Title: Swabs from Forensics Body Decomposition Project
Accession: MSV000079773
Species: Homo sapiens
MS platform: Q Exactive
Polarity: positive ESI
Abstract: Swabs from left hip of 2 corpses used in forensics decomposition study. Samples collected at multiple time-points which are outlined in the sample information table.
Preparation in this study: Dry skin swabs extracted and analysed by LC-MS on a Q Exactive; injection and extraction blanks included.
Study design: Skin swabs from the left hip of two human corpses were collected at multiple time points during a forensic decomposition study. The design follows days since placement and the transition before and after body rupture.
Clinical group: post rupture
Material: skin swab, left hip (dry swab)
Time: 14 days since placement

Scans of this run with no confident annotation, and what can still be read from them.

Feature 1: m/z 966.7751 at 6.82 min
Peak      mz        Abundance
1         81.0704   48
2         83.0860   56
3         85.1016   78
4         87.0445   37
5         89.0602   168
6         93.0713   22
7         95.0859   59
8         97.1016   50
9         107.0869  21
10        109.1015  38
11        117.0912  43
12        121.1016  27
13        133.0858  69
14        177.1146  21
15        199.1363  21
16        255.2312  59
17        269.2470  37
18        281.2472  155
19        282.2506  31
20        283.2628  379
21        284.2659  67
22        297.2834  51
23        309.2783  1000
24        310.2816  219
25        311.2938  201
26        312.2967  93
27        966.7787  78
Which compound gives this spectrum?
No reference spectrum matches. No confident formula. Low-mass fragments fit 97.1016 C7H13+, 95.0859 C7H11+, 89.0602 C4H9O2+, 85.1016 C6H13+, 83.0860 C6H11+. Often a marker: 89.0602 (polyethylene glycol unit); isomers are possible.

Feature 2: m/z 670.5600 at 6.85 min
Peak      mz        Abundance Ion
1         79.0555   113
2         81.0704   421       C6H9+
3         83.0860   303       C6H11+
4         91.0547   123       C7H7+
5         93.0703   201       C7H9+
6         95.0859   485       C7H11+
7         97.1015   231       C7H13+
8         107.0857  161       C8H11+
9         109.1014  383       C8H13+
10        111.0820  107
11        111.1173  118       C8H15+
12        119.0858  161       C9H11+
13        121.1014  234
14        123.1170  149       C9H15+
15        133.1012  98
16        135.1168  169       C10H15+
17        149.1327  103       C11H17+
18        245.2300  135
19        283.2625  661       C18H35O2+
20        311.2940  291       C20H39O2+
21        337.2738  476       C21H37O3+
22        338.2771  112
23        339.2887  1000      C21H39O3+
24        340.2930  298
25        493.3876  334
26        494.3928  126
27        601.5179  388
28        602.5225  256
Identity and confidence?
Ion formula probably C39H76NO7+.

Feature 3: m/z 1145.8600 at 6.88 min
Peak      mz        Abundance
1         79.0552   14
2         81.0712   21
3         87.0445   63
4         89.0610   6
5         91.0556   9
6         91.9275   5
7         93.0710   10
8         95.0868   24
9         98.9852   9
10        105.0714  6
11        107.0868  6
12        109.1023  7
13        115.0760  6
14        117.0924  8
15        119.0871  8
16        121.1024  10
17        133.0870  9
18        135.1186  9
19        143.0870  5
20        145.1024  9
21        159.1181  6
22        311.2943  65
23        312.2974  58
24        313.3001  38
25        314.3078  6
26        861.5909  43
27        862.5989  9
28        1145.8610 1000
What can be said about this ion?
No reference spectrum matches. No confident formula. Low-mass fragments fit 145.1024 C11H13+, 115.0760 C6H11O2+, 109.1023 C8H13+, 87.0445 C4H7O2+, 79.0552 C6H7+.

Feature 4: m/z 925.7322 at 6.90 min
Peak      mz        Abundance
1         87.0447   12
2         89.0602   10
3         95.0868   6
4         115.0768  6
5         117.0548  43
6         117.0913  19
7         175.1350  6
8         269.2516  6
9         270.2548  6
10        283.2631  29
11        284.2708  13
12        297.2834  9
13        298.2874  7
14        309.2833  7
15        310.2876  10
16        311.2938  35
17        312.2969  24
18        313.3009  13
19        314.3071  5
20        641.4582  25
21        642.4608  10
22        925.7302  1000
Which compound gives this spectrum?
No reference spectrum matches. No confident formula. Low-mass fragments fit 117.0913 C6H13O2+, 117.0548 C5H9O3+, 89.0602 C4H9O2+, 87.0447 C4H7O2+. Often a marker: 89.0602 (polyethylene glycol unit); isomers are possible.

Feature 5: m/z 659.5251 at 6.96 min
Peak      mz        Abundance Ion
1         81.0711   5
2         83.0865   8
3         85.1022   5
4         89.0610   11
5         95.0867   10        C7H11+
6         117.0918  6
7         130.1609  21
8         133.0871  10
9         200.2372  33
10        224.0842  7
11        227.2006  33        C14H27O2+
12        245.0344  5
13        255.2316  179       C16H31O2+
14        256.2393  9
15        283.2627  234       C18H35O2+
16        284.2693  16
17        311.2935  59        C20H39O2+
18        312.3062  5
19        321.2434  7
20        336.2068  74
21        337.2145  8
22        339.2940  7
23        659.5234  1000      C39H72NaO6+ (precursor)
Annotation?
Ion formula probably C39H72NaO6+. This scan alone may not settle the call. Confidence 0.54.

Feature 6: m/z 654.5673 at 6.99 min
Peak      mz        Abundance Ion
1         79.0548   161       C6H7+
2         81.0704   613       C6H9+
3         83.0861   338       C6H11+
4         91.0547   149       C7H7+
5         93.0704   208       C7H9+
6         95.0860   667       C7H11+
7         97.1016   302       C7H13+
8         107.0859  172       C8H11+
9         109.1014  398       C8H13+
10        119.0858  158       C9H11+
11        121.1013  315
12        123.1169  161       C9H15+
13        133.1030  116
14        135.1169  227       C10H15+
15        147.1187  104
16        149.1326  158       C11H17+
17        200.2370  164       C13H30N+
18        265.2519  117       C18H33O+
19        311.2941  501       C20H39O2+
20        312.3033  118
21        337.2735  354       C21H37O3+
22        339.2890  752       C21H39O3+
23        340.2925  241
24        601.5180  1000      C39H69O4+ (loss of 2 H2O + NH3)
25        602.5222  588
26        618.5286  102
27        619.5276  169       C39H71O5+ (loss of H2O + NH3)
28        654.5592  108
Annotation?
Ion formula probably C39H76NO6+. Another ion of the same compound would help confirm this. Confidence 0.52.

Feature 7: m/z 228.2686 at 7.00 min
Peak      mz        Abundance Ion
1         116.1435  229       C7H18N+ (loss of C8H16)
2         117.1470  18
3         228.2684  1000      C15H34N+ (precursor)
What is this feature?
Composition C15H34N+; not identified further. Class: Organonitrogen compounds. Confidence 1.00.

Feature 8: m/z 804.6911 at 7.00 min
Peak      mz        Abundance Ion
1         269.2470  43        C17H33O2+
2         283.2628  984       C18H35O2+
3         284.2662  193
4         311.2940  1000      C20H39O2+
5         312.2973  205
What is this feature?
[M+NH4]+ of C46H90O9; probably CCCCCCCCCCCCCCCCCC(=O)OCCOCCOCCOCCOCCOCCOC(=O)CCCCCCCCCCCCCCC or a near isomer. Confidence 0.73.
Structure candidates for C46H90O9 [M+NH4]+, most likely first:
  CCCCCCCCCCCCCCCCCC(=O)OCCOCCOCCOCCOCCOCCOC(=O)CCCCCCCCCCCCCCC 0.73
  not listed 0.27

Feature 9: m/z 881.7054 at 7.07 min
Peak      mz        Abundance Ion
1         87.0445   12        C4H7O2+
2         115.0768  6
3         117.0912  16        C6H13O2+
4         175.1327  8         C9H19O3+
5         283.2624  12        C18H35O2+
6         284.2671  5
7         311.2937  26        C20H39O2+
8         312.2976  14
9         313.3013  6
10        597.4330  20        C32H62NaO8+
11        598.4378  9
12        881.7041  1000      C50H98NaO10+ (precursor)
What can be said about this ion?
Ion C50H98NaO10+, likely [M+Na]+ of C50H98O10; structure open. Confidence 0.74.
Structure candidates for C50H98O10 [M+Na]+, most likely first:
  CCCCCCCCCCCCCCCCCC(=O)OCCOCCOCCOCCOCCOCCOCCOC(=O)CCCCCCCCCCCCCCCCC 0.45
  CCCCCCCCCCCCCCCCCC(=O)OCC(COCCOCCOCCOCCOCCOC)OC(=O)CCCCCCCCCCCCCCCCC 0.04
  not listed 0.51

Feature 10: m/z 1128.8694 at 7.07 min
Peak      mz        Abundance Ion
1         89.0601   21
2         255.2314  111       C16H31O2+
3         283.2627  1000      C18H35O2+
4         284.2660  182
5         311.2937  105       C20H39O2+
6         312.2972  23
Annotation?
Ion formula probably C60H122NO17+. Confidence 0.50.
Structure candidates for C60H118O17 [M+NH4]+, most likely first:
  CCCCCCCCCCCCCCCC(=O)OCCOCCOCCOCCOCCOCCOCCOCCOCCOCCOCCOCCOCCOCCOC(=O)CCCCCCCCCCCCCCC (in silico) 0.14
  not listed 0.86

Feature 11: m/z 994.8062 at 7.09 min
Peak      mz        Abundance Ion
1         81.0704   34
2         89.0601   36
3         95.0859   41        C7H11+
4         109.1013  21
5         283.2628  177       C18H35O2+
6         284.2659  31
7         297.2783  1000      C19H37O2+
8         298.2817  184
9         311.2939  979       C20H39O2+
10        312.2973  199
11        325.2730  93        C20H37O3+
12        325.3102  40        C21H41O2+
13        326.2765  20
14        994.8136  58        C55H112NO13+ (precursor)
What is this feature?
Ion formula probably C55H112NO13+. Confidence 0.59.
Structure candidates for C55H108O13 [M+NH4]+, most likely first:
  CCCCCCCCCCCCCCCCCC(=O)OCCOCCOCCOCCOCCOCCOCCOCCOCCOCCOC(=O)CCCCCCCCCCCCCCCC (in silico) 0.22
  not listed 0.78

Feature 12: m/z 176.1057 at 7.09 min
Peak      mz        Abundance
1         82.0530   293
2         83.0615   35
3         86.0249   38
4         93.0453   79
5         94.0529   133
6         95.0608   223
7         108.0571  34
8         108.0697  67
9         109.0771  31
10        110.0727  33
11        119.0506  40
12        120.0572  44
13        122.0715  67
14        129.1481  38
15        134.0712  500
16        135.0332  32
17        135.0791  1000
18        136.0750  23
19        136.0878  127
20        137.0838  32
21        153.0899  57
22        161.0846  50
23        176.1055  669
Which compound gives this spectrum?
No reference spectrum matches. No confident formula. Low-mass fragments fit 134.0712 C7H8N3+, 122.0715 C6H8N3+.

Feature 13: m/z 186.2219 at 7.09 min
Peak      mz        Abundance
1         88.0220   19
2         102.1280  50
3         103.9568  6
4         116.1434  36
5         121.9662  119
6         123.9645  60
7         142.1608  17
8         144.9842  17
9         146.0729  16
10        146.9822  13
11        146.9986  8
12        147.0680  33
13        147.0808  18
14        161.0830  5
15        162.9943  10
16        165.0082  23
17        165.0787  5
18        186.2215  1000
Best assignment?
Ion formula probably C12H28N+. Possibly formed in the source.

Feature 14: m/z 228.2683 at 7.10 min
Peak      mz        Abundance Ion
1         116.1436  223       C7H18N+ (loss of C8H16)
2         117.1469  17
3         228.2684  1000      C15H34N+ (precursor)
What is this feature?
Composition C15H34N+; not identified further. Class: Organonitrogen compounds. Confidence 1.00.

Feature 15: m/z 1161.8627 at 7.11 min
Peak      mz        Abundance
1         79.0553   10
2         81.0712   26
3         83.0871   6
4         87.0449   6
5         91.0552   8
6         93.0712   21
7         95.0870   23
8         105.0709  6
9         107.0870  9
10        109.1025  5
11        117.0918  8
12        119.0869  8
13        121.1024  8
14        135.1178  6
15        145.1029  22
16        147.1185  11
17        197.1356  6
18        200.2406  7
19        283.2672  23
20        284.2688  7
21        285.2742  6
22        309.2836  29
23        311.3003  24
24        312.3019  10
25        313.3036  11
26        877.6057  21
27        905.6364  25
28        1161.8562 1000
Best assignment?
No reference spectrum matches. No confident formula. Low-mass fragments fit 135.1178 C10H15+, 117.0918 C6H13O2+, 105.0709 C8H9+, 91.0552 C7H7+, 87.0449 C4H7O2+. Often a marker: 91.0552 (benzyl or tropylium); isomers are possible.

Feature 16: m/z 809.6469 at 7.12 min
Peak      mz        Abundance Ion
1         89.0601   6
2         283.2625  59        C18H35O2+
3         284.2661  20
4         311.2938  7         C20H39O2+
5         525.3756  7         C28H54NaO7+
6         553.4055  8
7         809.6464  1000      C46H90NaO9+ (precursor)
Annotation?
[M+Na]+ of C46H90O9; a weak lead is CCCCCCCCCCCCCCCCCC(=O)OCCOCCOCCOCCOCCOCCOC(=O)CCCCCCCCCCCCCCC or something close to it. Another ion of the same compound would help confirm this. Confidence 0.69.

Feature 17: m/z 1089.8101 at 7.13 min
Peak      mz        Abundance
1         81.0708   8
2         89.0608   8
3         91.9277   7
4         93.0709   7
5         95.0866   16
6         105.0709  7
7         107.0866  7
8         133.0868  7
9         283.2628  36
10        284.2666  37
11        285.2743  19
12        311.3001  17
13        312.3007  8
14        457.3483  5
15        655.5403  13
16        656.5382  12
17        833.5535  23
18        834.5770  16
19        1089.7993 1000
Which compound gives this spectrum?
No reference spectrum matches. No confident formula. Low-mass fragments fit 105.0709 C8H9+, 93.0709 C7H9+, 81.0708 C6H9+.

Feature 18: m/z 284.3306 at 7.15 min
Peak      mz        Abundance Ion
1         85.1022   6
2         91.9255   5
3         99.0809   40
4         102.1289  16        C6H16N+ (loss of C13H26)
5         172.2084  19
6         186.2215  211       C12H28N+ (loss of C7H14)
7         187.2274  34
8         284.3305  1000      C19H42N+ (precursor)
What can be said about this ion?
Ion formula probably C19H42N+. This spectrum alone may not be enough to confirm it. Confidence 0.64.

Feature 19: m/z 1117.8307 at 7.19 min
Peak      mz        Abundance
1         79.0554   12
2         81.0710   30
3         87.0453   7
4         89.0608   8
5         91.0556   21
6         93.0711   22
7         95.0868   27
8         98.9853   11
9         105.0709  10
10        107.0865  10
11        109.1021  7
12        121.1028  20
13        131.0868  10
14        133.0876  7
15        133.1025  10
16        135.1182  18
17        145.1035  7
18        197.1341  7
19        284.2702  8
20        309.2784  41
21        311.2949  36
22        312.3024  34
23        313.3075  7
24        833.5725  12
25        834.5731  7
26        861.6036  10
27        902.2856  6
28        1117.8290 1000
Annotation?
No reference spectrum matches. No confident formula. Low-mass fragments fit 109.1021 C8H13+, 107.0865 C8H11+, 105.0709 C8H9+.
